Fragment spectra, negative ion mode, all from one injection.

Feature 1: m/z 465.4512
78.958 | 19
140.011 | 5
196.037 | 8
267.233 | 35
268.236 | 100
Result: Formula candidates: C28H57N4O- 0.40. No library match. It comes off at 9.2 min. Collision energy 40.

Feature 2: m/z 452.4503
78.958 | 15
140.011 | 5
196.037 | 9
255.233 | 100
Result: Formula candidates: C29H58NO2- 0.32. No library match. The spectrum may be mixed. It comes off at 9.4 min. Collision energy 40.

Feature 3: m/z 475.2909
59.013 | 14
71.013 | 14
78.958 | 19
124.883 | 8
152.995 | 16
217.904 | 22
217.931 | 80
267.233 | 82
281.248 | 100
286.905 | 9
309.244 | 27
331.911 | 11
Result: Tentative composition C24H43O9-. Estimated probability 0.67. It comes off at 9.4 min. Collision energy 40.
Assigned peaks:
  59.013 C2H3O2-
  71.013 C3H3O2-
  267.233 C17H31O2-
  281.248 C18H33O2-
  309.244 C19H33O3-

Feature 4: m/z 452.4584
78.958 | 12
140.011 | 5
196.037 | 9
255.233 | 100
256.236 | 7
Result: Formula candidates: C28H58N3O- 0.48. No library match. The spectrum may be mixed. It comes off at 9.4 min. Collision energy 40.

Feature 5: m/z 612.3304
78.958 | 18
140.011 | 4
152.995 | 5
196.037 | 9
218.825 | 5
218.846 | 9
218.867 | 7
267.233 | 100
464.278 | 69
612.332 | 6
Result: Formula candidates: C31H51NO9P- 0.64. If right, neutral C31H52NO9P, [M-H]-. Under C31H51NO9P-: fragment formulas: 267.233 C17H31O2-, 196.037 C5H11NO5P-, 152.995 C3H6O5P-, 140.011 C2H7NO4P-, 78.958 O3P-. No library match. It comes off at 9.5 min. Collision energy 40.

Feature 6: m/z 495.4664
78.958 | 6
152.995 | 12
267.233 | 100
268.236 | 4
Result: Formula candidates: C29H59N4O2- 0.10. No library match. The spectrum may be mixed. It comes off at 9.5 min. Collision energy 40.

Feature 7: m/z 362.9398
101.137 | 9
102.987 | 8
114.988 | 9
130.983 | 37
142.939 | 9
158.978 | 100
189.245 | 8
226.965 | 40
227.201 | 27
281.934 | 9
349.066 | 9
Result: Reads as inorganic or metal-containing ion. Estimated probability 0.80. It comes off at 9.6 min. Collision energy 40.

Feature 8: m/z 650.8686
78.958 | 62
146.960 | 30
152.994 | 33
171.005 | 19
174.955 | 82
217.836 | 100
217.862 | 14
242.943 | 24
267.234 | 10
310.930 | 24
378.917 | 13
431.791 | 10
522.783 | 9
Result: Reads as inorganic or metal-containing ion. Estimated probability 0.80. It comes off at 9.7 min. Collision energy 40.

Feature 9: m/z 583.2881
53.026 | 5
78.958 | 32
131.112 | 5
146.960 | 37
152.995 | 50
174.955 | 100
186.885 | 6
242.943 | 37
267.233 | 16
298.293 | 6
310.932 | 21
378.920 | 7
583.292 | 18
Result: Composition C26H48O12P-; not identified further. Another ion of the same compound would help confirm this. Some main peaks are unassigned, so the spectrum may be mixed. The spectrum may be mixed. It comes off at 9.7 min. Collision energy 40.

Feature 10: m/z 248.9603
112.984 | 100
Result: Probably not a sample metabolite as such: salt cluster ion, C4O4F6Na-. Estimated probability 0.97. It comes off at 9.7 min. Collision energy 40.

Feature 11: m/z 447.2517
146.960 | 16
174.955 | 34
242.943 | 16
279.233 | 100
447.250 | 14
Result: Ion C22H40O7P-, likely [M-H]- of C22H41O7P; structure open. Estimated probability 0.79. It comes off at 9.7 min. Collision energy 40.
Assigned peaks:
  279.233 C18H31O2-
  447.250 C22H40O7P- (precursor)
Chance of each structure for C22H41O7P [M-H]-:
  0.45 CCCCCC=CCC=CCCCCCCCC(=O)OCC(O)COP(=O)(O)OC
  0.06 CCCCCC=CCC=CCCCCCCCC(=O)OC(CO)COP(=O)(O)OC (in silico)
  0.49 other

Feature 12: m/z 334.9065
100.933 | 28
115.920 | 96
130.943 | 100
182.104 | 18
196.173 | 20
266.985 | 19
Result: Reads as inorganic or metal-containing ion. Estimated probability 0.80. The spectrum may be mixed. It comes off at 9.7 min. Collision energy 40.

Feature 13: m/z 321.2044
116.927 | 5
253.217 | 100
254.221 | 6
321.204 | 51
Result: Tentative composition C19H29O4-. Estimated probability 0.72. It comes off at 9.7 min. Collision energy 40.

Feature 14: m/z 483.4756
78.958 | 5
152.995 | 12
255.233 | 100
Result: Formula candidates: C31H63O3- 0.61. If right, neutral C31H64O3, [M-H]-. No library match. The spectrum may be mixed. It comes off at 9.8 min. Collision energy 40.

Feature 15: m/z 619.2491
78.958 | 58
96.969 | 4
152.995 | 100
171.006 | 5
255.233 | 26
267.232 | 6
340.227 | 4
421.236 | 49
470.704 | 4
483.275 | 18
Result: Formula candidates: C28H44O13P- 0.48. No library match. The spectrum may be mixed. It comes off at 9.8 min. Collision energy 40.

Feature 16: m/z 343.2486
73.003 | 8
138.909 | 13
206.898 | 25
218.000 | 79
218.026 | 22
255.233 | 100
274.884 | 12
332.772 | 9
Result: Tentative composition C19H35O5-. Some main peaks are unassigned, so the spectrum may be mixed. The spectrum may be mixed. It comes off at 9.8 min. Collision energy 40.

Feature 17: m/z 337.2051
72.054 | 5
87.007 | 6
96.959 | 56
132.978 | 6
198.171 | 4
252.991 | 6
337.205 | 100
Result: [M-H]- of C16H34O5S; probably 2-tetradecoxyethyl hydrogen sulfate, CCCCCCCCCCCCCCOCCOS(=O)(=O)O or a near isomer. Likely class: Organic sulfuric acids and derivatives. This scan alone may not settle the call. Estimated probability 0.75. It comes off at 9.8 min. Collision energy 40.
Assigned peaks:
  87.007 C3H3O3-
  96.959 HO4S-
  337.205 C16H33O5S- (precursor)
Chance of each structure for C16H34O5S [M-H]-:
  0.75 2-tetradecoxyethyl hydrogen sulfate, CCCCCCCCCCCCCCOCCOS(=O)(=O)O
  0.25 other

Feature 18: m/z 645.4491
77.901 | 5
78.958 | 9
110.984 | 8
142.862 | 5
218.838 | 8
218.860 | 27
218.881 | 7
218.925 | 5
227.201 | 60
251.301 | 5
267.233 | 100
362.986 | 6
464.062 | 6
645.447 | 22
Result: Formula candidates: C35H66O8P- 0.78. If right, neutral C35H67O8P, [M-H]-. Under C35H66O8P-: fragments: 267.233 C17H31O2-, 227.201 C14H27O2-, 110.984 CH4O4P-, 78.958 O3P-. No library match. It comes off at 9.8 min. Collision energy 40.

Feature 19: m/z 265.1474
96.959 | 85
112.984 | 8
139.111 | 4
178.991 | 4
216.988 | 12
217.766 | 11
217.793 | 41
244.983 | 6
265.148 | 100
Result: [M-H]- of C12H26O4S; probably Dodecyl sulfate, CCCCCCCCCCCCOS(=O)(=O)O or a near isomer. Likely class: Organic sulfuric acids and derivatives. This scan alone may not settle the call. Estimated probability 0.83. It comes off at 9.8 min. Collision energy 40.
Assigned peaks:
  96.959 HO4S-
  139.111 C9H15O-
  265.148 C12H25O4S- (precursor)
Chance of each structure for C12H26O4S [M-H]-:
  0.83 Dodecyl sulfate, CCCCCCCCCCCCOS(=O)(=O)O
  0.17 other

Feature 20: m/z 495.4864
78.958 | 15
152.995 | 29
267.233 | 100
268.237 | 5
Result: Formula candidates: C31H63N2O2- 0.17. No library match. The spectrum may be mixed. It comes off at 9.9 min. Collision energy 40.

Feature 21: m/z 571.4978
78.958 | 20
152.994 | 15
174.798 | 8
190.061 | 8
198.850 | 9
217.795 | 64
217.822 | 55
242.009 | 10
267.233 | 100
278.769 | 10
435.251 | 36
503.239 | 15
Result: Composition C34H68ClN2O2-; not identified further. Another ion of the same compound would help confirm this. Some main peaks are unassigned, so the spectrum may be mixed. It comes off at 9.9 min. Collision energy 40.

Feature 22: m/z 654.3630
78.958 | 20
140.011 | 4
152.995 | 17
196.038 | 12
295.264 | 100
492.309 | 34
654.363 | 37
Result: Precursor loses C6H10O5 to 492.309. Formula candidates: C30H57NO12P- 0.42. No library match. It comes off at 9.9 min. Collision energy 40.

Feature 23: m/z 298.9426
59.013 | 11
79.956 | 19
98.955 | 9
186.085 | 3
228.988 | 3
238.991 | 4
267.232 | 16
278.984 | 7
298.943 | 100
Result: Reads as inorganic or metal-containing ion. Estimated probability 0.80. It comes off at 10.1 min. Collision energy 40.

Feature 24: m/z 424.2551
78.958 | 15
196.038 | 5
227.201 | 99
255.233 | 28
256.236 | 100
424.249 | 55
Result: Composition C20H40O7P-; not identified further. Likely class: Glycerophospholipids. The selected precursor is its M+1 isotope peak. Estimated probability 0.98. The spectrum may be mixed. It comes off at 10.1 min. Collision energy 40.

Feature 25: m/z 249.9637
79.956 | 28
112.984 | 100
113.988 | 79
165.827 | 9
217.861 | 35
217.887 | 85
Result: Reads as inorganic or metal-containing ion. Estimated probability 0.65. It comes off at 10.2 min. Collision energy 40.

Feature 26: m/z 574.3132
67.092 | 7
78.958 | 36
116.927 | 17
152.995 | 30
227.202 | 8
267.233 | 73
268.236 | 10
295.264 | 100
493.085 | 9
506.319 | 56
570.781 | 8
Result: Tentative composition C28H49NO9P-. Another ion of the same compound would help confirm this. Estimated probability 0.80. It comes off at 10.2 min. Collision energy 40.
Assigned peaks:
  78.958 O3P-
  152.995 C3H6O5P-
  227.202 C14H27O2-
  267.233 C17H31O2-
  295.264 C19H35O2-

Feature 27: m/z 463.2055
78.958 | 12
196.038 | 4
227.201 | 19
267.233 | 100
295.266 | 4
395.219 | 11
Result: Formula candidates: C21H36O9P- 0.19; C21H37O7P2- 0.11. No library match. It comes off at 10.2 min. Collision energy 40.

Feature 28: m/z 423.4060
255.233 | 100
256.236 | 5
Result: Formula candidates: C25H51N4O- 0.65. If right, neutral C25H52N4O, [M-H]-. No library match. The spectrum may be mixed. It comes off at 10.2 min. Collision energy 40.

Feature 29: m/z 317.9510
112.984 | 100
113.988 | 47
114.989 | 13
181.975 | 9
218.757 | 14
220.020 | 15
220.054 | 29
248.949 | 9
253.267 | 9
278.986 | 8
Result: Reads as inorganic or metal-containing ion. Estimated probability 0.80. It comes off at 10.3 min. Collision energy 40.

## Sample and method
Organism: Edwardsiella tarda
Instrument: Agilent 6470A
Strain: ATCC 15947
Treatment: exogenous L-arginine
Time: 5 h
Medium: M9 minimal medium
Material: Bacterial cells
Sample: sample source: Wild-type
Project: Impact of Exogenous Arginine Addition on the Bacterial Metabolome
